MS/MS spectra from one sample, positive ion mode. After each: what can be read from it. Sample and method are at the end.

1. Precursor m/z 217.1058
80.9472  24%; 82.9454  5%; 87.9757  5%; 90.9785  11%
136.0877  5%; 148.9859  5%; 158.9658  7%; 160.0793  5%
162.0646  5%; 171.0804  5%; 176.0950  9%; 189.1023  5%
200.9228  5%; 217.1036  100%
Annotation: Likely inorganic or metal-containing ion. This scan alone may not settle the call. RT 10.3 min.

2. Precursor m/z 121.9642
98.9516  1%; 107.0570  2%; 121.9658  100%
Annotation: Likely inorganic or metal-containing ion. This scan alone may not settle the call. RT 10.4 min.

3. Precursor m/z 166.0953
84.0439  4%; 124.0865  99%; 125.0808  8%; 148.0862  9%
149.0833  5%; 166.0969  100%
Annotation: Likely formula C8H11N3O ([M+H]+, ion C8H12N3O+). RT 10.4 min.
Ranked candidates for C8H11N3O [M+H]+: CC(=O)Nc1ccc(C)c(N)n1 (in silico) 0.08; CC(=O)Nc1cc(C)cc(N)n1 (in silico) 0.04; CC(=O)Nc1nc(N)ccc1C (in silico) 0.03; not listed 0.85
Peak formulas, by exact mass: m/z 84.0439 C4H6NO+; m/z 124.0865 C6H10N3+; m/z 148.0862 C8H10N3+; m/z 166.0969 C8H12N3O+ precursor

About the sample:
MS platform: maXis
Study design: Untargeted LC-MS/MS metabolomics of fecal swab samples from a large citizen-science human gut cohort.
Run type: blank
Title: AmericanGut3K dataset
